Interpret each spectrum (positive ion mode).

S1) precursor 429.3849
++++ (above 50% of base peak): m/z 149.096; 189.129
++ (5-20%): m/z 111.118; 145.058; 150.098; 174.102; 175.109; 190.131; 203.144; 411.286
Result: Peaks explained: 189.129 C13H17O+, 149.096 C10H13O+. Best ion formula, uncertain: C28H49N2O+. (p = 0.65). tR 7.1 min.

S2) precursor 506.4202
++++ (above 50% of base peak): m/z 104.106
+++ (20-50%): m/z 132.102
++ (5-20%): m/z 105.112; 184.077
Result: Best ion formula, uncertain: C31H56NO4+. This ion alone may not settle the call. (p = 0.58). tR 7.6 min.

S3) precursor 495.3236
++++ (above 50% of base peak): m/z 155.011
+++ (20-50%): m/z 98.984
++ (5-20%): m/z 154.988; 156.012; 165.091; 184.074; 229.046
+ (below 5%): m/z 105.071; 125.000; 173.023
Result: Best ion formula, uncertain: C30H48KO3+. This ion alone may not settle the call. (p = 0.60). tR 7.9 min.

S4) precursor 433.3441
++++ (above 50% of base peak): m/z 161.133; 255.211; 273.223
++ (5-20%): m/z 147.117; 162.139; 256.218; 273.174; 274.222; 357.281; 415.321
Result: Best ion formula, uncertain: C29H46NaO+. This ion alone may not settle the call. (p = 0.70). tR 8.1 min.

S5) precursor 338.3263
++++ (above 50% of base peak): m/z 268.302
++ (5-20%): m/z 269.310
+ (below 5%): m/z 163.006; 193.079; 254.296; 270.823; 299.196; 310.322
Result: Best ion formula, uncertain: C19H40N5+. (p = 0.78). tR 8.8 min.

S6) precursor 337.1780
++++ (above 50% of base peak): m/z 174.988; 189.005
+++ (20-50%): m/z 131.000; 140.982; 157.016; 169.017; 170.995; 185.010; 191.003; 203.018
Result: Likely metal adduct ion. A better scan would help confirm this. (p = 0.65). tR 10.8 min.

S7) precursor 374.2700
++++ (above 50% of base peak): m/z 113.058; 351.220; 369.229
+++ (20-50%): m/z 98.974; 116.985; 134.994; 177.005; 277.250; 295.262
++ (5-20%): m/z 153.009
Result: Ion formula C23H36NO3+; adduct and structure open. This ion alone may not settle the call. Much of the strong signal is not assigned to this ion. tR 11.2 min.

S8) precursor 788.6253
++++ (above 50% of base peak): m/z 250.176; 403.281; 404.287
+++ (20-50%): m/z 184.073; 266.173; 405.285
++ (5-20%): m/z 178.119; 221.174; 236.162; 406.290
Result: Likely the lipid PC 36:1 (C44H86NO8P, [M+H]+). (p = 0.74). tR 11.6 min.

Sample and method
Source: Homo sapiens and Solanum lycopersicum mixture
Acquired on: maXis
Study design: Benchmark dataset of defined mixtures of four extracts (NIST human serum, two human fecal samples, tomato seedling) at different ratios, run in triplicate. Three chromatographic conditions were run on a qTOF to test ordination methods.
Extract: 70/30 methanol/water, SPE Oasis HLB
Material: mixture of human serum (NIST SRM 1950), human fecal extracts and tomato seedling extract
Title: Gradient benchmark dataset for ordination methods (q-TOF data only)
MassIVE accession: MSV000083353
